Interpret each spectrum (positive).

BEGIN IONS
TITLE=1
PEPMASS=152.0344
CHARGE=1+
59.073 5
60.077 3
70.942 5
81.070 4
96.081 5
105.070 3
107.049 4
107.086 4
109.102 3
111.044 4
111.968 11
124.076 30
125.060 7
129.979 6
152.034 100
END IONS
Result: Not annotated. RT 0.9 min.

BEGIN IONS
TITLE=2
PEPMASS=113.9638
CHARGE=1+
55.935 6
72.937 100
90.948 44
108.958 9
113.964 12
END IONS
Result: Probably not a sample metabolite as such: iron adduct ion, FeC2H4NO+. RT 1.0 min.

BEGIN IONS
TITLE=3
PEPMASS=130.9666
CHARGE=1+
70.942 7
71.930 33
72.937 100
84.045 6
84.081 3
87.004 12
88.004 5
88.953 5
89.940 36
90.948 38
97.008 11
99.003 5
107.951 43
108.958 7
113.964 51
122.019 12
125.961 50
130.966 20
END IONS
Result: Likely inorganic or metal-containing ion. RT 1.0 min.

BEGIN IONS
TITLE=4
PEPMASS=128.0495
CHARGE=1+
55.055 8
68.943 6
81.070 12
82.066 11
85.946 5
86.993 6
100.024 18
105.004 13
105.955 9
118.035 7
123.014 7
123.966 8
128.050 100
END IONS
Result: Composition C9H6N+; not identified further. Another ion of the same compound would help confirm this. RT 1.1 min.

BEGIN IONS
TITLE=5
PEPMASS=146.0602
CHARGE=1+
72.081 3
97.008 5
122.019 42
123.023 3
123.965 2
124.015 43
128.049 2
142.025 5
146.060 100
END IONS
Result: Composition C9H8NO+; not identified further. RT 1.1 min.

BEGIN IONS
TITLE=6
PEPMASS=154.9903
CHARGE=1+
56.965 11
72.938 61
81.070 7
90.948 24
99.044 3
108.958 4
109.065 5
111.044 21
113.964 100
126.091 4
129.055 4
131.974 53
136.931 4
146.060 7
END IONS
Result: Likely inorganic or metal-containing ion. RT 1.1 min.

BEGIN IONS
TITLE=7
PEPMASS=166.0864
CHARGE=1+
56.965 4
73.945 4
83.086 5 C6H11+ (loss of C3HNO2)
84.960 34
93.070 9 C7H9+ (loss of C2H3NO2)
100.017 4
102.970 7
107.049 5 C7H7O+ (loss of C2H5NO)
120.081 5 C8H10N+ (loss of CH2O2)
123.045 6 C7H7O2+ (loss of C2H5N)
123.081 5 C8H11O+ (loss of HNCO)
137.060 8 C8H9O2+ (loss of CH3N)
138.055 7 C7H8NO2+ (loss of C2H4)
138.091 16 C8H12NO+ (loss of CO)
142.967 12
166.086 100 C9H12NO2+ (precursor)
END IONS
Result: C9H12NO2+; most likely C9H11NO2 as [M+H]+. No structure assigned. RT 1.1 min.
Structure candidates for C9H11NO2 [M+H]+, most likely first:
- 0.07 6-oxo-5-prop-2-enyl-1,2-dihydropyridine-5-carbaldehyde, C=CCC1(C=O)C=CCNC1=O
- 0.04 5-ethyl-6-methylpyridine-2-carboxylic acid, CCc1ccc(C(=O)O)nc1C
- 0.89 not listed

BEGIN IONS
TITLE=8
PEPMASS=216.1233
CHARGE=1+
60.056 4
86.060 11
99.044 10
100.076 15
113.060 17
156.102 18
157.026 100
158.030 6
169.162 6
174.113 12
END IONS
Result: Tentative composition C10H18NO4+. Some main peaks are unassigned, so the spectrum may be mixed. RT 1.1 min.

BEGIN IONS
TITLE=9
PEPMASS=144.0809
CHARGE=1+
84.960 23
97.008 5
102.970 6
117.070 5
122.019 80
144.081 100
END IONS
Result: Tentative composition C10H10N+. May be an in-source fragment. Some main peaks are unassigned, so the spectrum may be mixed. RT 1.1 min.

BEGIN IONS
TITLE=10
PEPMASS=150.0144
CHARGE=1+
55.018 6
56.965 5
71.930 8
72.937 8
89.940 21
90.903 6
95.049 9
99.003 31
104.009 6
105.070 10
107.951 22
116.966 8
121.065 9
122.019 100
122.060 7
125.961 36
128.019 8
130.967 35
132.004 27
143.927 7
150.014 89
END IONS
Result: Precursor loses H2O to 132.004, CO to 122.019. RT 1.1 min.

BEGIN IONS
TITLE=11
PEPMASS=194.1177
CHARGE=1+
58.066 17 C3H8N+
84.960 3
107.049 3 C7H7O+ (loss of C4H9NO)
135.044 64 C8H7O2+ (loss of C3H9N)
136.048 2
170.914 2
176.071 2
188.925 9
194.118 100 C11H16NO2+ (precursor)
END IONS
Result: Tentatively (4-carboxyphenyl)methyl-trimethylazanium, C[N+](C)(C)Cc1ccc(C(=O)O)cc1 (C11H16NO2, [M]+). RT 1.1 min.
Structure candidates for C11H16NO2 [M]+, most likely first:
- 0.56 (4-carboxyphenyl)methyl-trimethylazanium, C[N+](C)(C)Cc1ccc(C(=O)O)cc1
- 0.06 (3-carboxyphenyl)methyl-trimethylazanium, C[N+](C)(C)Cc1cccc(C(=O)O)c1
- 0.38 not listed

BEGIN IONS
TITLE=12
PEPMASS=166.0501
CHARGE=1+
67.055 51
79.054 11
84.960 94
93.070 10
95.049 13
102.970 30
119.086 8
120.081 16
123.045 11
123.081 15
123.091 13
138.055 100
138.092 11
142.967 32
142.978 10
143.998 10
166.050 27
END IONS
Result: Composition C8H8NO3+; not identified further. RT 1.2 min.

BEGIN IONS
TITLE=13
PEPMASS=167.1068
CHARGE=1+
69.070 15 C5H9+ (loss of C5H6O2)
79.055 7 C6H7+ (loss of C4H8O2)
83.049 5 C5H7O+ (loss of C5H8O)
84.960 100
93.070 27 C7H9+ (loss of C3H6O2)
95.085 7 C7H11+ (loss of C3H4O2)
96.981 5
97.065 7 C6H9O+ (loss of C4H6O)
102.970 16
107.085 12 C8H11+ (loss of C2H4O2)
116.966 6
118.983 5
120.981 6
121.065 7 C8H9O+ (loss of C2H6O)
121.101 52 C9H13+ (loss of CH2O2)
125.060 6 C7H9O2+ (loss of C3H6)
138.091 8
139.075 61 C8H11O2+ (loss of C2H4)
139.982 6
140.952 5
149.096 13 C10H13O+ (loss of H2O)
167.107 25 C10H15O2+ (precursor)
END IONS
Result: Composition C10H15O2+; not identified further. RT 1.4 min.

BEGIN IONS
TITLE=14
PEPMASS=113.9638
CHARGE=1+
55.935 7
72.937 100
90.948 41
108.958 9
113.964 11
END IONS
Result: Likely inorganic or metal-containing ion. RT 1.5 min.

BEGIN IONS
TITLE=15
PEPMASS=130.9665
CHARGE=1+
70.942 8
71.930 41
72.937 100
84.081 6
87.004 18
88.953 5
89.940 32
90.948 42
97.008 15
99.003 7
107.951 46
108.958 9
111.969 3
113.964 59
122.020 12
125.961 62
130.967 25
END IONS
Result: Likely inorganic or metal-containing ion. RT 1.5 min.

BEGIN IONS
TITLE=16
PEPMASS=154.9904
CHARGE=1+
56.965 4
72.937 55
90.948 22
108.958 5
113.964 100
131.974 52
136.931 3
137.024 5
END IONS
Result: Likely inorganic or metal-containing ion. RT 1.6 min.

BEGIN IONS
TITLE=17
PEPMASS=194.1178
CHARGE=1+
58.066 16 C3H8N+
84.960 2
107.049 4 C7H7O+ (loss of C4H9NO)
135.044 53 C8H7O2+ (loss of C3H9N)
188.925 3
194.118 100 C11H16NO2+ (precursor)
END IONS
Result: Tentatively (4-carboxyphenyl)methyl-trimethylazanium, C[N+](C)(C)Cc1ccc(C(=O)O)cc1 (C11H16NO2, [M]+). RT 1.6 min.
Structure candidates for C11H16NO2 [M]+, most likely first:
- 0.58 (4-carboxyphenyl)methyl-trimethylazanium, C[N+](C)(C)Cc1ccc(C(=O)O)cc1
- 0.06 (3-carboxyphenyl)methyl-trimethylazanium, C[N+](C)(C)Cc1cccc(C(=O)O)c1
- 0.36 not listed

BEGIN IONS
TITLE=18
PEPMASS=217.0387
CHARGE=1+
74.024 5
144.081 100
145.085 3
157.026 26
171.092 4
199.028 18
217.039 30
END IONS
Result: Precursor loses H2O to 199.028. RT 1.7 min.

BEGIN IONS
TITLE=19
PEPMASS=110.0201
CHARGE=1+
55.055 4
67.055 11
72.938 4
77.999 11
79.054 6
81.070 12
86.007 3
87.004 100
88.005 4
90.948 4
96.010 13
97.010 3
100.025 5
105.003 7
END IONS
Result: Probably not a sample metabolite as such: magnesium adduct ion, MgC2H4N3O+. A better scan would help confirm this. RT 1.7 min.

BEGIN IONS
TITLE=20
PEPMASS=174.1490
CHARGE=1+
69.070 13 C5H9+
81.070 4 C6H9+ (loss of C3H11NO2)
93.070 6 C7H9+ (loss of C2H11NO2)
95.086 5 C7H11+ (loss of C2H9NO2)
97.101 12 C7H13+ (loss of C2H7NO2)
131.086 4
139.014 5
139.111 4 C9H15O+ (loss of H2O + NH3)
146.060 16
148.977 7
156.103 8
156.139 100 C9H18NO+ (loss of H2O)
157.142 8
174.149 40 C9H20NO2+ (precursor)
END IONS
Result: Tentatively 9-aminononanoic acid, NCCCCCCCCC(=O)O (C9H19NO2, [M+H]+). RT 1.7 min.
Structure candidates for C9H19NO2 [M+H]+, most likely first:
- 0.65 9-aminononanoic acid, NCCCCCCCCC(=O)O
- 0.35 not listed

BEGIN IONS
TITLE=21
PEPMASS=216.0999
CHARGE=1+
59.983 4
107.049 5 C7H7O+
144.081 28 C10H10N+ (loss of CH5NaO2)
149.829 4
157.026 100 C8H6NaO2+ (loss of C3H9N)
169.077 7
216.101 19 C11H15NNaO2+ (precursor)
END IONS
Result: Tentative composition C11H15NNaO2+. RT 1.9 min.
Structure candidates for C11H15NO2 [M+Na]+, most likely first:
- 0.10 2-phenyl-2-(trimethylazaniumyl)acetate, C[N+](C)(C)C(C(=O)[O-])c1ccccc1
- 0.90 not listed

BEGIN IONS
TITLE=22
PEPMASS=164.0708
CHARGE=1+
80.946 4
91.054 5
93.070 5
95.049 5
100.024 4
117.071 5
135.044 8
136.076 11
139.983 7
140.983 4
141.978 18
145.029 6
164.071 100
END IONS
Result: Tentative composition C9H10NO2+. RT 1.9 min.

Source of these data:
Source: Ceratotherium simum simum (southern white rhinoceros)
Mass spectrometer: Q Exactive
Study design: Fecal extracts from rhinoceroses were profiled by untargeted LC-MS/MS. Samples come from two sites (a US zoo and a population) and span several collection dates, with blanks, QC and standards included.
Setting: zoo
Method: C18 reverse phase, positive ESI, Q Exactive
Health: healthy
Latitude and longitude as deposited: 32.88 N, 117.23 W
Material: feces
Extract: methanol-water (1:1)
Sex: female
Study: SD Zoo - Rhino fecal samples 2019
Tags: Rhino, fecal
Accession: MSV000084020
